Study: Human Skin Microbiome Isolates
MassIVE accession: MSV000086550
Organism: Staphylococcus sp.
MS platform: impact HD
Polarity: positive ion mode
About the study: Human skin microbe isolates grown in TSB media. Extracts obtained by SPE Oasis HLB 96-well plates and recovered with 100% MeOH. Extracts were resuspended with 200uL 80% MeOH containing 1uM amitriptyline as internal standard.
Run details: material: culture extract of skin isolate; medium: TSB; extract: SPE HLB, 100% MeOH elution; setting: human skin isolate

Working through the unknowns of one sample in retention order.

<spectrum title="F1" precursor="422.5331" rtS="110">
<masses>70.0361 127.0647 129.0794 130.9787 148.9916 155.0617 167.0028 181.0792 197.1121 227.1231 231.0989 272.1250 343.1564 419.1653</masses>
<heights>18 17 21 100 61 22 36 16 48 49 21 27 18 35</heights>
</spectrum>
Reads as inorganic or metal-containing ion. This scan alone may not settle the call.

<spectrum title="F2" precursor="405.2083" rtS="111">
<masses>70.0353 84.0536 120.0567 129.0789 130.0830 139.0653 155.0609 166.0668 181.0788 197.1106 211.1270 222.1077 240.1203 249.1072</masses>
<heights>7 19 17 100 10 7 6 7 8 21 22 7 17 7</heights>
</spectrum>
By mass alone: 155.0609 C10H7N2+.

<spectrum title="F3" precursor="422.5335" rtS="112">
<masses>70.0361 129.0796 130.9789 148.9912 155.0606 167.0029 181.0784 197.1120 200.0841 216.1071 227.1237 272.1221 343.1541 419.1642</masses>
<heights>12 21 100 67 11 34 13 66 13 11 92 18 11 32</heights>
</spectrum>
Reads as inorganic or metal-containing ion. This scan alone may not settle the call.

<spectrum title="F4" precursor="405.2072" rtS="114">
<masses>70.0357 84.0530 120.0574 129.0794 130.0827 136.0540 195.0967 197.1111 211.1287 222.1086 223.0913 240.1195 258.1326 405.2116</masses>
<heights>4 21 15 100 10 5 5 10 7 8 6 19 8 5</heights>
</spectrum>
Reads as magnesium adduct ion (MgC14H34N2O8Na+).

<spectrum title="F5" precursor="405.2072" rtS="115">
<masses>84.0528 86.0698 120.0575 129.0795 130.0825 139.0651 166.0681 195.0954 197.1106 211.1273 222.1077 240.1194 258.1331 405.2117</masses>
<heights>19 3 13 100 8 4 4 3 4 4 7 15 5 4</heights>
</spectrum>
Reads as magnesium adduct ion (MgC14H34N2O8Na+).

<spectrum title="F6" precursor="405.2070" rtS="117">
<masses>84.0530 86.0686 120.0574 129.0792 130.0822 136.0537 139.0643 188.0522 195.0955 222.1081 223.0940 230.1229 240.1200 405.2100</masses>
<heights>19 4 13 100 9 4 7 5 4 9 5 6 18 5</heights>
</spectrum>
Reads as magnesium adduct ion (MgC14H34N2O8Na+).

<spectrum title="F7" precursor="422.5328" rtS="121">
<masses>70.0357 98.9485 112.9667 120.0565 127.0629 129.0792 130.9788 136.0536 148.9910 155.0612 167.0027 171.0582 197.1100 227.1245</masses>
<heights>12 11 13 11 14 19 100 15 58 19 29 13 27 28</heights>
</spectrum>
Reads as inorganic or metal-containing ion. This scan alone may not settle the call.

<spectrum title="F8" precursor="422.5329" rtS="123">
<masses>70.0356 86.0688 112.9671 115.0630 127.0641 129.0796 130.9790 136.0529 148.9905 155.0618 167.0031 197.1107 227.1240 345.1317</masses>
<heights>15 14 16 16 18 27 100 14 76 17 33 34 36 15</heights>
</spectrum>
Reads as inorganic or metal-containing ion. This scan alone may not settle the call.

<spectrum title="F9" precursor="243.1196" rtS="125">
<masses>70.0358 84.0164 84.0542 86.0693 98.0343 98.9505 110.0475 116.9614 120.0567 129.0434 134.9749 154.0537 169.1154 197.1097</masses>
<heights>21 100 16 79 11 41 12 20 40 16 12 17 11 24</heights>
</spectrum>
No confident match or formula.

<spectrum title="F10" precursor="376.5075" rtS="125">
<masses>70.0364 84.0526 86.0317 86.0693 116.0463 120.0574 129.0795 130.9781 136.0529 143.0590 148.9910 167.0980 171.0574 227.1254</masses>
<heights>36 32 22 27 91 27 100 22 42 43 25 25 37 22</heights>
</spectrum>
Reads as inorganic or metal-containing ion. This scan alone may not settle the call.

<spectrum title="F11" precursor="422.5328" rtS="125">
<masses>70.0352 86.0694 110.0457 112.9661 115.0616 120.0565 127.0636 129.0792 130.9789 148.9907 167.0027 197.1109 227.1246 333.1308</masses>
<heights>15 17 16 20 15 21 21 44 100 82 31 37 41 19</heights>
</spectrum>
Reads as inorganic or metal-containing ion. This scan alone may not settle the call.

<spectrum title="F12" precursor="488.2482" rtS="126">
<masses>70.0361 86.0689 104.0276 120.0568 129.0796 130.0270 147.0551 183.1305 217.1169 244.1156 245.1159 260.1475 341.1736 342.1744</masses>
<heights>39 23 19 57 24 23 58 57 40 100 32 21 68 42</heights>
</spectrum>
Unknown.

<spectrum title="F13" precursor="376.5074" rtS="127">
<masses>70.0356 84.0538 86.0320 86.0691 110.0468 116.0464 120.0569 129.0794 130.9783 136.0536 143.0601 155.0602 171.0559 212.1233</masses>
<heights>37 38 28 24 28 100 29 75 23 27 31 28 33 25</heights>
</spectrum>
Reads as inorganic or metal-containing ion. This scan alone may not settle the call.

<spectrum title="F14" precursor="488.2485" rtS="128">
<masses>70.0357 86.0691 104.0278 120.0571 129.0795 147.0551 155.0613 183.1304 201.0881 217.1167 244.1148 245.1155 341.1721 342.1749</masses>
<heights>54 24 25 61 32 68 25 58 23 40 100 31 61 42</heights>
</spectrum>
Not annotated.

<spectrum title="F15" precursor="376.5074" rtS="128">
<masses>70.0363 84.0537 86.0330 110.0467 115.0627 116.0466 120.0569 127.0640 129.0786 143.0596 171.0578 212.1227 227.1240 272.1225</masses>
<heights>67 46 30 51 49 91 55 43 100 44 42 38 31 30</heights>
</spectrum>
Reads as inorganic or metal-containing ion. This scan alone may not settle the call.

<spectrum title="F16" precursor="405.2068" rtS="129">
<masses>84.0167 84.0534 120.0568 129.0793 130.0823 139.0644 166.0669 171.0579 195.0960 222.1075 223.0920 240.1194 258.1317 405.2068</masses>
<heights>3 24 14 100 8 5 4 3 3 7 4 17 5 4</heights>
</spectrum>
Reads as magnesium adduct ion (MgC14H34N2O8Na+).

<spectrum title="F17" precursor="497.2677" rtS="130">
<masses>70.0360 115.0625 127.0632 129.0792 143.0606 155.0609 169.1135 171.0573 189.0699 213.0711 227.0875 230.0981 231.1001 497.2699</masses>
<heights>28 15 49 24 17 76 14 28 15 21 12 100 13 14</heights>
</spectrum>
By mass alone: 155.0609 C10H7N2+, 143.0606 C9H7N2+.

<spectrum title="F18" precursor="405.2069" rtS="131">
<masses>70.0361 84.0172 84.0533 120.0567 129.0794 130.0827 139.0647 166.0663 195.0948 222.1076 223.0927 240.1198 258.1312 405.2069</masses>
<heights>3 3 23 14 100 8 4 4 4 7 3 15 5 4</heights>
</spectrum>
Reads as magnesium adduct ion (MgC14H34N2O8Na+).

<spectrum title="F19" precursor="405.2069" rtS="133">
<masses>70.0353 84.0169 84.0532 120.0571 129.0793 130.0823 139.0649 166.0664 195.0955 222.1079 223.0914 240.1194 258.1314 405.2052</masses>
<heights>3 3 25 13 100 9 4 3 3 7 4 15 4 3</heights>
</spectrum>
Reads as magnesium adduct ion (MgC14H34N2O8Na+).

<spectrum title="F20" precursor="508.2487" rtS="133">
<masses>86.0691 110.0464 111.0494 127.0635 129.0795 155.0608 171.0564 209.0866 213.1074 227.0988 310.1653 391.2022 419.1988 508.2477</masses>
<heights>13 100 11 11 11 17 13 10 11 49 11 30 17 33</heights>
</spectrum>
By mass alone: 155.0608 C10H7N2+.

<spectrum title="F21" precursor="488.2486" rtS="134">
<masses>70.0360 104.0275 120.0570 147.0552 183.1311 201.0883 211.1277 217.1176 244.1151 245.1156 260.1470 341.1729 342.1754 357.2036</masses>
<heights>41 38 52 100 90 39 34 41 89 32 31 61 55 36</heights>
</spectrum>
Not annotated.

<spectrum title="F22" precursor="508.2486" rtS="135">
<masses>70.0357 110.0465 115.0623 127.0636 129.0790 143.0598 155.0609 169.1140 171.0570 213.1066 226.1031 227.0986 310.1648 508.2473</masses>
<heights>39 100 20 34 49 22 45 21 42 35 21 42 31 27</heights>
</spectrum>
By mass alone: 155.0609 C10H7N2+, 143.0598 C9H7N2+.

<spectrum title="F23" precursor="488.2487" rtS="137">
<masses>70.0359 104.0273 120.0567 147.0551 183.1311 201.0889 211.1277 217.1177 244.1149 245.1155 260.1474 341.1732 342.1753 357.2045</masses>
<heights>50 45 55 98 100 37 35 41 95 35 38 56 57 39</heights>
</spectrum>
Unknown.

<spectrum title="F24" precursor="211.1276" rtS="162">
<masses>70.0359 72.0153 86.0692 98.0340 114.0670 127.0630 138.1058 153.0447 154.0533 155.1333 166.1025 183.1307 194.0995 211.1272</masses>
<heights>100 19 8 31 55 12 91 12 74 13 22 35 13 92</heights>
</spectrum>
Mass differences fit NH3 to 194.0995.

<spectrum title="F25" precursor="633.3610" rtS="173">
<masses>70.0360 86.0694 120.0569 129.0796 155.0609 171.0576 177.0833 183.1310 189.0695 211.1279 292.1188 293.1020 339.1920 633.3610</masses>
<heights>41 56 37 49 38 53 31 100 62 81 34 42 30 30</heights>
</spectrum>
By mass alone: 155.0609 C10H7N2+.

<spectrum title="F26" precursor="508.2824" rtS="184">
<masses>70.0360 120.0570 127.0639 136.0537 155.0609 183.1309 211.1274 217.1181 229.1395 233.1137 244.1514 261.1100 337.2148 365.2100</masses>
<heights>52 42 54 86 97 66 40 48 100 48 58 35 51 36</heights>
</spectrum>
By mass alone: 155.0609 C10H7N2+.

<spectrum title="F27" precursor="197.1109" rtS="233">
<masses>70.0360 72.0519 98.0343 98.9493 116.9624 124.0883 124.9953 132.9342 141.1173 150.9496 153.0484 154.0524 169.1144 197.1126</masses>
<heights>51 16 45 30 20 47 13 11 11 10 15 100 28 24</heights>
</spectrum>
Mass differences fit CO to 169.1144.

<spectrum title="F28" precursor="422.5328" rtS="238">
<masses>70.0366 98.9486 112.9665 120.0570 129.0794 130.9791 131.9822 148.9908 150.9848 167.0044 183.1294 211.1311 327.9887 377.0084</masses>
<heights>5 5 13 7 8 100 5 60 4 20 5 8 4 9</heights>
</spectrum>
Reads as inorganic or metal-containing ion.

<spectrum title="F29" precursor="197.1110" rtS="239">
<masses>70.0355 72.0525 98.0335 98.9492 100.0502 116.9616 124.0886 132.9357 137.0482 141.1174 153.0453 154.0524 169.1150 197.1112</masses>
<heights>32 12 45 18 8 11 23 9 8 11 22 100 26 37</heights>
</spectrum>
Mass differences fit CO to 169.1150. By mass alone: 100.0502 C3H6N3O+.
